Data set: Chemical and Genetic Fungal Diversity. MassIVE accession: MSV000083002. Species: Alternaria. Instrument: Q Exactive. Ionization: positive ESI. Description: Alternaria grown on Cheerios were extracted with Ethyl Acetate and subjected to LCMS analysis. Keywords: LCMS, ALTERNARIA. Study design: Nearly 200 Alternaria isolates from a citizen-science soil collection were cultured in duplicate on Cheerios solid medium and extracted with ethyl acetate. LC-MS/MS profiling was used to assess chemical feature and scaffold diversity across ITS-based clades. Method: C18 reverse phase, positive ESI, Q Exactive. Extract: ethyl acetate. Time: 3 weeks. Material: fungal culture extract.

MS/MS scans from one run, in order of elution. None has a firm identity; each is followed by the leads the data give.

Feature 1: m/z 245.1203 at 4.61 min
{245.120, 40} [C12H21O3S+ (precursor)] {228.113, 7} {227.110, 100} [C12H19O2S+ (loss of H2O)] {204.138, 7} {199.115, 8} [C11H19OS+ (loss of CH2O2)] {181.104, 38} [C11H17S+ (loss of CH2O2 + H2O)] {177.127, 6} [C12H17O+ (loss of H4O2S)] {167.089, 9} [C10H15S+ (loss of C2H6O3)] {149.132, 22} [C11H17+ (loss of CH4O3S)] {148.075, 19} {147.117, 7} [C11H15+ (loss of CH6O3S)] {135.117, 7} [C10H15+] {133.101, 11} [C10H13+] {122.096, 33} {121.101, 5} [C9H13+] {119.085, 5} [C9H11+] {111.026, 13} [C6H7S+] {109.101, 6} [C8H13+] {107.085, 8} [C8H11+] {106.073, 5} {105.070, 69} [C8H9+] {104.070, 26} {97.101, 12} [C7H13+] {97.011, 15} [C5H5S+] {95.085, 8} [C7H11+] {93.070, 11} [C7H9+] {91.054, 4} [C7H7+] {86.060, 48} {83.085, 5} [C6H11+] {81.070, 11} [C6H9+] {79.054, 11} [C6H7+] {71.085, 42} [C5H11+] {69.070, 7} [C5H9+] {67.054, 7} [C5H7+] {57.070, 28} [C4H9+] {55.054, 10} [C4H7+]
Call: Best ion formula, uncertain: C12H21O3S+.

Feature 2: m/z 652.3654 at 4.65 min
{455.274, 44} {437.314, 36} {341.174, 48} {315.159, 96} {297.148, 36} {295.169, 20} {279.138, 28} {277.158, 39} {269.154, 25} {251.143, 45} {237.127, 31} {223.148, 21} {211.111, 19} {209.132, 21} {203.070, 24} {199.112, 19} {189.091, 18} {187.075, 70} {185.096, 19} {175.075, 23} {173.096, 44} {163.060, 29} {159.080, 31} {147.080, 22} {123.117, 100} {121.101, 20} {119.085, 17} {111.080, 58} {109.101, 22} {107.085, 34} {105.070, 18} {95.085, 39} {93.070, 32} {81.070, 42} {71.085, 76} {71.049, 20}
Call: Small ions: 163.060 C6H11O5+, 123.117 C9H15+, 121.101 C9H13+, 119.085 C9H11+, 111.080 C7H11O+, 109.101 C8H13+, 107.085 C8H11+, 105.070 C8H9+, 95.085 C7H11+, 93.070 C7H9+, 81.070 C6H9+, 71.085 C5H11+, 71.049 C4H7O+. Possible markers: 163.060 (hexose oxonium).

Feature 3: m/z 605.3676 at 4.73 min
{443.316, 8} [C28H43O4+] {426.308, 18} {425.304, 100} [C28H41O3+] {407.294, 18} [C28H39O2+] {389.283, 5} {355.226, 28} [C23H31O3+] {337.216, 9} [C23H29O2+] {327.231, 6} [C22H31O2+] {309.221, 6} [C22H29O+] {299.164, 6} [C19H23O3+] {283.169, 7} [C19H23O2+] {281.153, 6} [C19H21O2+] {233.153, 16} [C15H21O2+] {215.143, 33} [C15H19O+] {213.127, 5} [C15H17O+] {199.148, 5} [C15H19+] {197.132, 13} [C15H17+] {183.116, 6} [C14H15+] {173.096, 7} [C12H13O+] {171.116, 5} [C13H15+] {159.116, 5} [C12H15+] {157.101, 6} [C12H13+] {133.101, 5} [C10H13+] {131.085, 5} [C10H11+] {127.039, 6} [C6H7O3+] {125.132, 8} [C9H17+] {123.117, 9} [C9H15+] {121.101, 5} [C9H13+] {109.101, 5} [C8H13+] {107.085, 7} [C8H11+] {95.085, 14} [C7H11+] {85.028, 13} [C4H5O2+] {83.085, 9} [C6H11+] {81.070, 10} [C6H9+] {71.085, 8} [C5H11+] {69.070, 18} [C5H9+]
Call: C34H53O9+; most likely C34H52O9 as [M+H]+. No structure assigned.

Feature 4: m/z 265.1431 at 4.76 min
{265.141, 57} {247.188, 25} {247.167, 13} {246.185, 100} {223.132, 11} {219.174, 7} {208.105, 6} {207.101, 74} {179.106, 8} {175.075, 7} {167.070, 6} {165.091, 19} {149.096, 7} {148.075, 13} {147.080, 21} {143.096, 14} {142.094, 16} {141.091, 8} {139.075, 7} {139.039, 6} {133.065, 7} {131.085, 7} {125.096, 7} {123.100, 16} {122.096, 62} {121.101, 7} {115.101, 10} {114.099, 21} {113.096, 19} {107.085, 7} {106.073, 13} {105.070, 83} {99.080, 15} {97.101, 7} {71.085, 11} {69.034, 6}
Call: Losses from the precursor: C2H2O to 223.132. Small ions: 149.096 C10H13O+, 141.091 C8H13O2+, 139.039 C7H7O3+, 131.085 C10H11+, 125.096 C8H13O+, 122.096 C8H12N+, 121.101 C9H13+, 113.096 C7H13O+, 107.085 C8H11+, 105.070 C8H9+, 99.080 C6H11O+, 97.101 C7H13+, 71.085 C5H11+, 69.034 C4H5O+.

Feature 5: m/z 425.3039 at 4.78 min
{425.304, 100} [C28H41O3+ (precursor)] {407.295, 48} [C28H39O2+ (loss of H2O)] {407.256, 48} {389.246, 28} {355.226, 32} [C23H31O3+ (loss of C5H10)] {337.215, 35} [C23H29O2+ (loss of C5H12O)] {311.200, 43} [C21H27O2+] {293.189, 24} [C21H25O+] {283.169, 78} [C19H23O2+] {265.158, 35} [C19H21O+] {225.127, 23} [C16H17O+] {223.148, 23} [C17H19+] {215.143, 52} [C15H19O+] {209.132, 23} [C16H17+] {197.132, 34} [C15H17+] {183.117, 27} [C14H15+] {173.096, 32} [C12H13O+] {159.117, 23} [C12H15+] {157.101, 27} [C12H13+] {145.101, 31} [C11H13+] {133.101, 28} [C10H13+] {123.117, 51} [C9H15+] {123.080, 36} [C8H11O+] {121.101, 47} [C9H13+] {119.085, 27} [C9H11+] {109.101, 27} [C8H13+] {107.085, 60} [C8H11+] {105.070, 24} [C8H9+] {95.085, 88} [C7H11+] {93.070, 31} [C7H9+] {85.065, 42} [C5H9O+] {83.085, 38} [C6H11+] {81.070, 55} [C6H9+] {71.085, 26} [C5H11+] {69.070, 71} [C5H9+] {67.054, 24} [C5H7+]
Call: Best ion formula, uncertain: C28H41O3+. This scan alone may not settle the call.

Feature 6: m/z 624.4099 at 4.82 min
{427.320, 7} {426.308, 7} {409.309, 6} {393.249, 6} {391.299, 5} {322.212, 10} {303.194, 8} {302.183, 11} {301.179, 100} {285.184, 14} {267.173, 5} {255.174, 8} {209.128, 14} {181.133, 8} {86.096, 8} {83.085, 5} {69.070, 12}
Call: Small ions: 86.096 C5H12N+, 83.085 C6H11+, 69.070 C5H9+.

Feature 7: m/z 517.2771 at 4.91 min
{517.276, 100} [C27H42NaO8+ (precursor)] {499.310, 6} {498.331, 10} {480.320, 7} {471.236, 6} [C25H36NaO7+ (loss of C2H6O)] {463.324, 10} {439.284, 9} {421.273, 17} {351.231, 5} [C24H31O2+] {337.214, 9} [C21H30NaO2+] {329.101, 6} {281.153, 6} [C19H21O2+] {253.122, 5} [C17H17O2+] {227.142, 5} [C16H19O+] {225.127, 6} [C16H17O+] {203.052, 96} [C6H12NaO6+] {189.090, 6} [C12H13O2+] {183.116, 5} [C14H15+] {139.112, 7} [C9H15O+] {137.096, 5} [C9H13O+] {135.117, 8} [C10H15+] {133.101, 5} [C10H13+] {123.117, 15} [C9H15+] {123.044, 5} [C7H7O2+] {121.101, 9} [C9H13+] {119.085, 7} [C9H11+] {113.096, 5} [C7H13O+] {111.080, 5} [C7H11O+] {109.101, 11} [C8H13+] {107.085, 8} [C8H11+] {97.065, 23} [C6H9O+] {95.085, 16} [C7H11+] {93.070, 7} [C7H9+] {83.085, 9} [C6H11+] {81.070, 15} [C6H9+] {69.070, 22} [C5H9+]
Call: Best ion formula, uncertain: C27H42NaO8+. This scan alone may not settle the call.

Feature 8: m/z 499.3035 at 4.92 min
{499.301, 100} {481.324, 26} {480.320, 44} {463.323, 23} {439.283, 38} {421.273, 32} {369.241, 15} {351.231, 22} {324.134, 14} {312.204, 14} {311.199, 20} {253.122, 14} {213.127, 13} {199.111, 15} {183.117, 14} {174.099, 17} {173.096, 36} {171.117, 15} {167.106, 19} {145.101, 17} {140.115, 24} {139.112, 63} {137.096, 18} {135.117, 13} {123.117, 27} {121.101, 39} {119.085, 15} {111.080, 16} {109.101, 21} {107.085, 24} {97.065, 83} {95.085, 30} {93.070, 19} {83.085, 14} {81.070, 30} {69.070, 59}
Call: Candidate ion formulas, none certain: C30H43O6+, score 0.19. Losses from the precursor: C2H4O2 to 439.283. Small ions: 171.117 C13H15+, 145.101 C11H13+, 139.112 C9H15O+, 137.096 C9H13O+, 135.117 C10H15+, 123.117 C9H15+, 121.101 C9H13+, 119.085 C9H11+, 111.080 C7H11O+, 109.101 C8H13+, 107.085 C8H11+, 97.065 C6H9O+, 95.085 C7H11+, 93.070 C7H9+, 83.085 C6H11+, 81.070 C6H9+, 69.070 C5H9+.
